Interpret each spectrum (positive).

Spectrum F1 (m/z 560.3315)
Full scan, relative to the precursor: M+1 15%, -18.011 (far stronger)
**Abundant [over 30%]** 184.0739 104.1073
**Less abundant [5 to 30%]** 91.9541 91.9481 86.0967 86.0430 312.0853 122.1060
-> Small ions: 104.1073 C5H14NO+, 86.0967 C5H12N+. No confident formula. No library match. RT = 130 s CE 27.5.

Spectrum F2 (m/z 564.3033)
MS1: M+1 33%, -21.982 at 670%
**Abundant [over 30%]** 104.1074 [C5H14NO+] 505.2345 [C25H39NaO7P+ (loss of C3H9N)]
**Less abundant [5 to 30%]** 146.9821 [C2H5NaO4P+] 86.0966 [C5H12N+] 381.2401
**Low abundance [up to 5%]** 91.9494 89.0601 461.2065 91.9544
-> A weak lead: LPC 20:5, C28H48NO7P, [M+Na]+. RT = 134 s CE 27.5.

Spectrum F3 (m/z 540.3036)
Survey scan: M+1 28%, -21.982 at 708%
**Abundant [over 30%]** 104.1074 [C5H14NO+] 481.2343 [C23H39NaO7P+ (loss of C3H9N)] 146.9822 [C2H5NaO4P+]
**Less abundant [5 to 30%]** 86.0967 [C5H12N+] 335.2592
**Low abundance [up to 5%]** 540.3083 [C26H48NNaO7P+ precursor] 357.2416 437.2077
-> Ion C26H48NNaO7P+, likely [M+Na]+ of C26H48NO7P; structure open. Class: Glycerophospholipids. RT = 136 s CE 27.5.

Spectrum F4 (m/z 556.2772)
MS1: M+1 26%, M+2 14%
**Abundant [over 30%]** 104.1074 [C5H14NO+]
**Less abundant [5 to 30%]** 86.0968 [C5H12N+] 497.2074 [C23H39KO7P+ (loss of C3H9N)]
**Low abundance [up to 5%]** 162.9559 [C2H5KO4P+] 556.2815 [C26H48KNO7P+ precursor] 91.9536 86.1015 234.1661 262.3302 136.9649
-> Probably LPC 18:3, C26H48NO7P, as [M+K]+. RT = 136 s CE 27.5.

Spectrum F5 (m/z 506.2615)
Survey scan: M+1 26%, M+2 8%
**Abundant [over 30%]** 104.1074 [C5H14NO+]
**Less abundant [5 to 30%]** 184.0740 86.0967 [C5H12N+] 447.1924 [C19H37KO7P+ (loss of C3H9N)]
-> A weak lead: LPC 14:0, C22H46NO7P, [M+K]+. This scan alone may not settle the call. RT = 140 s CE 27.5.

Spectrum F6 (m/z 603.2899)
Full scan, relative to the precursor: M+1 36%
**Abundant [over 30%]** 155.0110 [C3H8O5P+] 287.2383 [C20H31O+] 269.2274 [C20H29+] 361.2755 [C23H37O3+]
**Less abundant [5 to 30%]** 203.1799 [C15H23+] 189.1644 [C14H21+] 245.2264 [C18H29+] 98.9845 [H4O4P+] 317.0648 175.1490 [C13H19+] 259.2434 [C19H31+] 91.9507 441.2420 [C23H38O6P+ (loss of C6H10O5)] 161.1331 [C12H17+]
-> Best ion formula, uncertain: C29H48O11P+. RT = 140 s CE 27.5.

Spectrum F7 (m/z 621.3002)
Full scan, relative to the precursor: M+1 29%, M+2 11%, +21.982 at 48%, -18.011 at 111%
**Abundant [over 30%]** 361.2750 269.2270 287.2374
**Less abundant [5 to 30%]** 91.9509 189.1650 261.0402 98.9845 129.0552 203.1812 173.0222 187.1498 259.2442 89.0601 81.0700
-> Small ions: 89.0601 C4H9O2+, 81.0700 C6H9+. Tentative formulas, best first: C29H50O12P+ (score 0.15, explains 93%). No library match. RT = 140 s CE 27.5.

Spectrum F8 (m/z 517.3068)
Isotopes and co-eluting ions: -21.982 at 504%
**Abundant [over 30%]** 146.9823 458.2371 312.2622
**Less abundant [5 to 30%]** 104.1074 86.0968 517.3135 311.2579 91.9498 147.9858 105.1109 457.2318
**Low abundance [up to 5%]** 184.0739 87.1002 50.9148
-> Precursor loses C3H9N to 458.2371. Small ions: 104.1074 C5H14NO+, 86.0968 C5H12N+. No confident formula. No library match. RT = 140 s CE 27.5.

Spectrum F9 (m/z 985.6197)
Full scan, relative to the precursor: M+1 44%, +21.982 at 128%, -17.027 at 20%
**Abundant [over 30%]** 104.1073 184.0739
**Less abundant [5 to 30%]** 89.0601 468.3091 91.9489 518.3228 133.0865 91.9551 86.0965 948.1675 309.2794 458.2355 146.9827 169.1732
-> Small ions: 104.1073 C5H14NO+, 89.0601 C4H9O2+, 86.0965 C5H12N+. No confident formula. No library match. RT = 140 s CE 27.5.

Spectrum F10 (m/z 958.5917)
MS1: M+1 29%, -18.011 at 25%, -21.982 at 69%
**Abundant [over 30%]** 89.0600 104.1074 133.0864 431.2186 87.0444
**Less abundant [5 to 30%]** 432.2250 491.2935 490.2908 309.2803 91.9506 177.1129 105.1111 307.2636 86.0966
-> The ion is C44H92N2NaO14P2+. What was isolated is the M+1 isotope of that ion. RT = 140 s CE 27.5.

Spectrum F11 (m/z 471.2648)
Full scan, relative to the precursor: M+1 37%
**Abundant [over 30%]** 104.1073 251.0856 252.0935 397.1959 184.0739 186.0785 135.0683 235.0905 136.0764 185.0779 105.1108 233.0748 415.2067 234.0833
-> Small ions: 104.1073 C5H14NO+. No confident formula. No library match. RT = 140 s CE 27.5.

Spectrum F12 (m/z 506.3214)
**Abundant [over 30%]** 104.1074 [C5H14NO+] 184.0740 [C5H15NO4P+]
**Less abundant [5 to 30%]** 86.0967 [C5H12N+] 447.1924
**Low abundance [up to 5%]** 91.9518 506.3264 [C25H49NO7P+ precursor] 488.3143
-> A weak lead: LPC 17:2, C25H48NO7P, [M+H]+. This scan alone may not settle the call. The spectrum may be mixed. RT = 140 s CE 27.5.

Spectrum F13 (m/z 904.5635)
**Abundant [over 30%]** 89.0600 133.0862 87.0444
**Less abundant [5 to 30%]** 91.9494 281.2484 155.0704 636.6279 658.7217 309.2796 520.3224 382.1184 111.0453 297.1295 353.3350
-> Small ions: 111.0453 C6H7O2+, 89.0600 C4H9O2+, 87.0444 C4H7O2+. No confident formula. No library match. The spectrum may be mixed. RT = 141 s CE 27.5.

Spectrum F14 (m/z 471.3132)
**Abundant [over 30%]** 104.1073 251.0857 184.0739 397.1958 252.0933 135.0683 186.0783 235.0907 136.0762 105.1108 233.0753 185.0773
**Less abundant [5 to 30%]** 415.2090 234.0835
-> Small ions: 104.1073 C5H14NO+. No confident formula. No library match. The spectrum may be mixed. RT = 141 s CE 27.5.

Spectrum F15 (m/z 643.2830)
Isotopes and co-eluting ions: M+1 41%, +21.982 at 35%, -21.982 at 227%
**Abundant [over 30%]** 283.0194 [C6H13NaO9P+] 463.2229 [C23H37NaO6P+ (loss of C6H12O6)] 643.2847 [C29H49NaO12P+ precursor] 91.9490 265.0089 [C6H11NaO8P+]
**Less abundant [5 to 30%]** 481.2325 [C23H39NaO7P+ (loss of C6H10O5)] 91.9551 401.2696 176.9934 [C3H7NaO5P+] 203.0531 [C6H12NaO6+] 579.6202 412.2389 89.0600 [C4H9O2+] 357.0553 [C9H19NaO11P+]
-> A weak lead: LPI 20:4, C29H49O12P, [M+Na]+. This scan alone may not settle the call. RT = 142 s CE 27.5.

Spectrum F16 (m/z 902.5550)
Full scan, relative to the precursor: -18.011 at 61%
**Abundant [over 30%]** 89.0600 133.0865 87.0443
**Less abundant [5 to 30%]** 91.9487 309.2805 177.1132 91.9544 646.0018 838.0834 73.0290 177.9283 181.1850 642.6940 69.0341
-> Small ions: 89.0600 C4H9O2+, 87.0443 C4H7O2+, 73.0290 C3H5O2+. No confident formula. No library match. RT = 142 s CE 27.5.

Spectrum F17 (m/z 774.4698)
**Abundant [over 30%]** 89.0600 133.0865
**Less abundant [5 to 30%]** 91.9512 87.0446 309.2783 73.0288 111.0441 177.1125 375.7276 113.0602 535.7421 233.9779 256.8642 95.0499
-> Small ions: 89.0600 C4H9O2+, 87.0446 C4H7O2+, 73.0288 C3H5O2+. No confident formula. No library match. RT = 143 s CE 27.5.

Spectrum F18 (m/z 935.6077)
**Abundant [over 30%]** 89.0600 [C4H9O2+] 184.0739 [C5H15NO4P+] 133.0864 [C6H13O3+] 104.1075 [C5H14NO+] 87.0444 [C4H7O2+]
**Less abundant [5 to 30%]** 468.3096 309.2796 [C20H37O2+] 91.9522 568.3381 177.1131 [C8H17O4+] 99.0443 [C5H7O2+] 144.8877 95.0861 [C7H11+] 211.0115 [C4H8N2O6P+]
-> Probably LPC 14:0, C22H46NO7P, as [2M+H]+. This ion alone may not settle the call. RT = 144 s CE 27.5.

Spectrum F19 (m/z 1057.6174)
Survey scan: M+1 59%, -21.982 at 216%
**Abundant [over 30%]** 104.1073 [C5H14NO+] 531.2505
**Less abundant [5 to 30%]** 431.2181 86.0968 [C5H12N+] 490.2927 146.9828 [C2H5NaO4P+] 590.3216 91.9545 89.0603 91.9482
**Low abundance [up to 5%]** 459.2776 605.9026 110.1472 133.0870
-> A weak lead: LPC 18:3, C26H48NO7P, [2M+Na]+. This ion alone may not settle the call. RT = 145 s CE 27.5.

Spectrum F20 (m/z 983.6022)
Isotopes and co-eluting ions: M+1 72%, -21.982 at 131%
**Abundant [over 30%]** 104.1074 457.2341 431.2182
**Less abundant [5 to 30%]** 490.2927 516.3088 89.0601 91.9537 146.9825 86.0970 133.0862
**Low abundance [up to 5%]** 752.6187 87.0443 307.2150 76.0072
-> Small ions: 104.1074 C5H14NO+, 89.0601 C4H9O2+, 86.0970 C5H12N+. No confident formula. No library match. RT = 145 s CE 27.5.

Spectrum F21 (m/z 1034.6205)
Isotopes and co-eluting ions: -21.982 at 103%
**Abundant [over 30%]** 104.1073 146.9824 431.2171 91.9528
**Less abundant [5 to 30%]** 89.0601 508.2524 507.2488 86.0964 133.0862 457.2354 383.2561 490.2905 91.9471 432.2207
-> Small ions: 104.1073 C5H14NO+, 89.0601 C4H9O2+, 86.0964 C5H12N+. No confident formula. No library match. RT = 145 s CE 27.5.

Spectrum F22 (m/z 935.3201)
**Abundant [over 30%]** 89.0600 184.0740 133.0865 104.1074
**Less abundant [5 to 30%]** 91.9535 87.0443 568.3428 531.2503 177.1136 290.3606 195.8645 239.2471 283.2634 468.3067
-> Small ions: 104.1074 C5H14NO+, 89.0600 C4H9O2+, 87.0443 C4H7O2+. No confident formula. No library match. RT = 145 s CE 27.5.

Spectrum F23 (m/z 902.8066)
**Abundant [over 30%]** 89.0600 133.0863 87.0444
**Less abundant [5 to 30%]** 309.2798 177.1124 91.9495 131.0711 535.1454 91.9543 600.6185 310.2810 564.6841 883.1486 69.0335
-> Small ions: 89.0600 C4H9O2+, 87.0444 C4H7O2+. No confident formula. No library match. RT = 145 s CE 27.5.

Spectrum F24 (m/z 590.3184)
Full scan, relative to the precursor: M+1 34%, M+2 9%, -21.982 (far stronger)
**Abundant [over 30%]** 104.1074 [C5H14NO+] 531.2500 [C27H41NaO7P+ (loss of C3H9N)] 146.9822 [C2H5NaO4P+]
**Less abundant [5 to 30%]** 86.0967 [C5H12N+] 407.2572 385.2743
**Low abundance [up to 5%]** 59.0274 590.3236 [C30H50NNaO7P+ precursor]
-> A weak lead: LPC 22:6, C30H50NO7P, [M+Na]+. RT = 145 s CE 27.5.

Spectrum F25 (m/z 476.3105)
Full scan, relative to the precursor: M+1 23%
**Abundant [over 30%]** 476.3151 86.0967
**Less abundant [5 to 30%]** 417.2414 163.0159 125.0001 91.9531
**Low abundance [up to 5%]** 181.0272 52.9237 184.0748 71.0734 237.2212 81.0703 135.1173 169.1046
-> Small ions: 86.0967 C5H12N+. Tentative formulas, best first: C22H48NNaO6P+ (score 0.21, explains 76%); C24H47NO6P+ (score 0.19, explains 76%). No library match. RT = 145 s CE 27.5.

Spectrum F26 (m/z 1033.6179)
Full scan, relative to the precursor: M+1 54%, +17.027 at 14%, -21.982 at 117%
**Abundant [over 30%]** 104.1074 [C5H14NO+] 431.2186 507.2501 146.9818 91.9508
**Less abundant [5 to 30%]** 89.0599 490.2928 86.0967 [C5H12N+] 566.3248 457.2296 133.0863 481.2349 383.2568 184.0749
-> A weak lead: LPC 17:2, C25H48NO7P, [2M+Na]+. This ion alone may not settle the call. RT = 145 s CE 27.5.

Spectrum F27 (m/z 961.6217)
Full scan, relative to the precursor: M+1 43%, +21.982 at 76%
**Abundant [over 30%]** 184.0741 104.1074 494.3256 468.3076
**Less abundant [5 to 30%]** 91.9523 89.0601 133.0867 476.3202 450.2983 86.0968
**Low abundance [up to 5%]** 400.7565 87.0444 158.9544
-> Small ions: 104.1074 C5H14NO+, 89.0601 C4H9O2+, 86.0968 C5H12N+. No confident formula. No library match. RT = 146 s CE 27.5.

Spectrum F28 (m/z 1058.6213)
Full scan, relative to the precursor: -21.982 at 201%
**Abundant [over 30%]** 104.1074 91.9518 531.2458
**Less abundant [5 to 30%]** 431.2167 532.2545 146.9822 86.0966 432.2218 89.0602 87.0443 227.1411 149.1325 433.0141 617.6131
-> Small ions: 149.1325 C11H17+, 104.1074 C5H14NO+, 89.0602 C4H9O2+, 87.0443 C4H7O2+, 86.0966 C5H12N+. No confident formula. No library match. RT = 146 s CE 27.5.

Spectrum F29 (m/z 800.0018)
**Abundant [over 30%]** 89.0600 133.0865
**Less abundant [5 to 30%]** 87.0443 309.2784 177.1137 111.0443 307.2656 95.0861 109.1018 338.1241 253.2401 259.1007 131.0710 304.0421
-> Small ions: 109.1018 C8H13+, 95.0861 C7H11+, 89.0600 C4H9O2+, 87.0443 C4H7O2+. No confident formula. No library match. RT = 147 s CE 27.5.

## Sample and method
Acquired on: Thermo Q Exactive Orbitrap
Study design: Mice on different diets (control, high-fat diet, linoleic acid-enriched diet) were treated with dimethyl fumarate or vehicle in an EAE model of multiple sclerosis. Plasma lipidomics tests how diet changes the response to dimethyl fumarate.
Run type: pooled QC
Sample: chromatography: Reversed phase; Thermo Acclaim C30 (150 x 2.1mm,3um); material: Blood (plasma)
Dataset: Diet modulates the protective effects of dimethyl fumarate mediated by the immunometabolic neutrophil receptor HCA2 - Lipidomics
